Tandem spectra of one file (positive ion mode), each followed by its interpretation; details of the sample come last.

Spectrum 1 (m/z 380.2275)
89.0596 38 <C4H9O2+>, 113.0595 37 <C6H9O2+>, 133.0857 37 <C6H13O3+>, 157.0857 35 <C8H13O3+>, 167.1064 29 <C10H15O2+>, 195.1013 22 <C11H15O3+>, 239.1274 52, 257.1014 100, 345.1905 98 <C17H29O7+ (H2O + NH3 lost)>, 363.1637 22.
Likely formula C17H30O8 ([M+NH4]+, ion C17H34NO8+). Class: Fatty Acyls. A better scan would help confirm this. Estimated probability 0.88. Eluted at 154 s.
Candidates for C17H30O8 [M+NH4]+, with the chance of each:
CC(CCCCCC1CCC(=O)O1)OC1OC(CO)C(O)C(O)C1O (in silico) (0.05)
CCC(CCCC1CC1CC(=O)O)OC1OC(CO)C(O)C(O)C1O (0.03)
something else (0.92)

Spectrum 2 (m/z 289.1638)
89.0596 100 <C4H9O2+>, 111.0803 7 <C7H11O+>, 113.0595 23 <C6H9O2+>, 123.0802 4 <C8H11O+>, 129.0908 6 <C7H13O2+>, 133.0857 96 <C6H13O3+>, 155.1064 10 <C9H15O2+>, 183.1013 11 <C10H15O3+>, 201.1120 6 <C10H17O4+ (C4H8O2 lost)>, 289.1637 73 <precursor>.
Tentative composition C14H25O6+. A better scan would help confirm this. Estimated probability 0.83. Eluted at 156 s.
Candidates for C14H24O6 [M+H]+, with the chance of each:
O=C(OCC1CCC(O)C(O)C1)C1CCC(O)C(O)C1 (0.09)
CCC(C)(C)C(O)OC(C)(C)C(=O)OC1CCOC1=O (0.03)
something else (0.88)

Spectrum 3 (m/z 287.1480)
89.0596 100 <C4H9O2+>, 95.0854 7 <C7H11+>, 109.0647 9 <C7H9O+>, 113.0595 19 <C6H9O2+>, 127.0751 11 <C7H11O2+>, 133.0857 93 <C6H13O3+>, 153.0908 15 <C9H13O2+>, 181.0856 16 <C10H13O3+>, 199.0962 20 <C10H15O4+ (C4H8O2 lost)>, 287.1482 79 <precursor>.
Tentative composition C14H23O6+. A better scan would help confirm this. Estimated probability 0.72. Eluted at 156 s.

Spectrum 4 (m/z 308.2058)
89.0596 17 <C4H9O2+>, 95.0854 19 <C7H11+>, 113.0596 18 <C6H9O2+>, 113.0959 100 <C7H13O+>, 133.0857 15 <C6H13O3+>, 141.0907 56 <C8H13O2+>, 151.0963 9 <C6H15O4+>, 173.0958 9, 185.1170 61, 273.1690 11 <C14H25O5+ (H2O + NH3 lost)>.
Tentative composition C14H30NO6+. Estimated probability 0.51. Eluted at 157 s.

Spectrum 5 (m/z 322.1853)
89.0597 47 <C4H9O2+>, 113.0595 100 <C6H9O2+>, 117.0908 7 <C6H13O2+>, 127.0752 21 <C7H11O2+>, 133.0857 56 <C6H13O3+>, 151.0963 23 <C6H15O4+>, 155.0701 12 <C8H11O3+>, 199.0962 70, 287.1482 44 <C14H23O6+ (H2O + NH3 lost)>, 305.1587 28 <C14H25O7+ (NH3 lost)>.
Likely formula C14H24O7 ([M+NH4]+, ion C14H28NO7+). Estimated probability 0.81. Eluted at 158 s.

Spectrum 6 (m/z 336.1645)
113.0595 51 <C6H9O2+>, 129.0545 10 <C6H9O3+>, 133.0858 8 <C6H13O3+>, 143.0702 9 <C7H11O3+>, 169.1416 14, 173.0807 100 <C8H13O4+>, 213.1120 31 <C11H17O4+>, 274.1836 15, 301.1636 9, 318.1115 31.
Likely formula C14H22O8 ([M+NH4]+, ion C14H26NO8+). A better scan would help confirm this. Estimated probability 0.91. Eluted at 159 s.
Candidates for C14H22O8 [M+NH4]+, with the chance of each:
CC(=O)CC(=O)OCCOCCOCCOC(=O)CC(C)=O (0.23)
something else (0.77)

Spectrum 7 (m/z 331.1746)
89.0597 60 <C4H9O2+>, 111.0804 22 <C7H11O+>, 113.0596 59 <C6H9O2+>, 127.0752 34 <C7H11O2+>, 133.0858 46 <C6H13O3+>, 161.0807 36 <C7H13O4+>, 190.0943 30, 211.0963 100 <C11H15O4+>, 243.1224 30 <C12H19O5+ (C4H8O2 lost)>, 331.1722 35 <precursor>.
Tentative composition C16H27O7+. A better scan would help confirm this. Estimated probability 0.78. Eluted at 160 s.

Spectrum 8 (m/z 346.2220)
89.0597 54 <C4H9O2+>, 113.0595 36 <C6H9O2+>, 133.0858 15 <C6H13O3+>, 135.0802 35 <C9H11O+>, 155.0702 12 <C8H11O3+>, 156.0735 11, 161.0958 27 <C11H13O+>, 179.1065 38 <C11H15O2+>, 311.1488 11, 311.1841 100 <C17H27O5+ (H2O + NH3 lost)>.
Likely formula C17H28O6 ([M+NH4]+, ion C17H32NO6+). Estimated probability 0.84. Eluted at 160 s.

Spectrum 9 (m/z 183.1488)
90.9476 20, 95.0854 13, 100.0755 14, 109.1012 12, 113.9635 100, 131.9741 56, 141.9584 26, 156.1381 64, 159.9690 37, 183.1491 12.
The ion is C10H19N2O+. A better scan would help confirm this. Some main peaks are unassigned, so the spectrum may be mixed. Eluted at 164 s.

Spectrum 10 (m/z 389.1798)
83.0491 8 <C5H7O+>, 111.0438 15 <C6H7O2+>, 113.0595 5 <C6H9O2+>, 127.0751 6 <C7H11O2+>, 129.0543 5 <C6H9O3+>, 155.0700 100 <C8H11O3+>, 173.0806 28 <C8H13O4+>, 217.1068 24 <C10H17O5+>, 345.1539 6 <C16H25O8+ (C2H4O lost)>, 389.1795 28 <precursor>.
Tentatively 1,4,7,14,17-pentaoxacyclotricosane-8,13,18,23-tetrone, O=C1CCCCC(=O)OCCOC(=O)CCCCC(=O)OCCOCCO1 (C18H28O9, [M+H]+). Estimated probability 0.64. Eluted at 166 s.
Candidates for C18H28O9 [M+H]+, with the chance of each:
1,4,7,14,17-pentaoxacyclotricosane-8,13,18,23-tetrone, O=C1CCCCC(=O)OCCOC(=O)CCCCC(=O)OCCOCCO1 (0.64)
something else (0.36)

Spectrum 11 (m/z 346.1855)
89.0596 11 <C4H9O2+>, 109.0647 22 <C7H9O+>, 113.0595 17 <C6H9O2+>, 114.0629 9, 133.0857 15 <C6H13O3+>, 151.0752 30 <C9H11O2+>, 179.0700 27 <C10H11O3+>, 195.1013 18 <C11H15O3+>, 223.0963 100, 329.1589 50 <C16H25O7+ (NH3 lost)>.
Likely formula C16H24O7 ([M+NH4]+, ion C16H28NO7+). Estimated probability 0.85. Eluted at 167 s.

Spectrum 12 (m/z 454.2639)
89.0596 47 <C4H9O2+>, 113.0595 15 <C6H9O2+>, 127.0751 6 <C7H11O2+>, 133.0857 63 <C6H13O3+>, 151.0962 3, 153.0908 6 <C9H13O2+>, 181.0856 7 <C10H13O3+>, 199.0961 20 <C10H15O4+>, 287.1481 100, 331.1743 17.
Likely formula C20H36O10 ([M+NH4]+, ion C20H40NO10+). Estimated probability 0.97. Eluted at 168 s.

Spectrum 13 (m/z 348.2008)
89.0596 10 <C4H9O2+>, 111.0802 24 <C7H11O+>, 113.0594 72 <C6H9O2+>, 133.0856 15 <C6H13O3+>, 151.0962 10 <C6H15O4+>, 153.0907 23 <C9H13O2+>, 181.0856 37 <C10H13O3+>, 181.1214 9 <C11H17O2+>, 225.1118 100, 331.1740 26 <C16H27O7+ (NH3 lost)>.
Likely formula C16H26O7 ([M+NH4]+, ion C16H30NO7+). Estimated probability 0.88. Eluted at 169 s.
Candidates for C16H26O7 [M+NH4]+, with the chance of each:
CC12CCC(C(=O)OCCOCCOCCO)(OC1=O)C2(C)C (in silico) (0.09)
Tetraethylene glycol dimethacrylate, C=C(C)C(=O)OCCOCCOCCOCCOC(=O)C(=C)C (0.04)
something else (0.87)

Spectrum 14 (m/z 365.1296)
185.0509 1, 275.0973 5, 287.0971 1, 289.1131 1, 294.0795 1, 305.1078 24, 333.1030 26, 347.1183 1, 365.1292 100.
Precursor loses CH4O to 333.1030, C2H4O2 to 305.1078. Tentative formulas, best first: C22H22O3P+, score 0.19; C18H19F2N2O4+, score 0.10. Eluted at 172 s.

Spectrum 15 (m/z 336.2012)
89.0596 89 <C4H9O2+>, 95.0853 20 <C7H11+>, 123.0802 64 <C8H11O+>, 133.0856 95 <C6H13O3+>, 151.0754 24 <C9H11O2+>, 151.0960 25 <C6H15O4+>, 169.0857 44 <C9H13O3+>, 213.1117 100, 301.1635 25 <C15H25O6+ (H2O + NH3 lost)>, 336.2061 33.
Likely formula C15H26O7 ([M+NH4]+, ion C15H30NO7+). Estimated probability 0.98. Eluted at 173 s.

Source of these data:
Organism: Homo sapiens
MS platform: Q Exactive
Method: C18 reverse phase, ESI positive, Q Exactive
Clinical group: no disease reported
Material: tooth powder
Extract: methanol-water (1:1)
Dataset: phase2 1000 teeth
MassIVE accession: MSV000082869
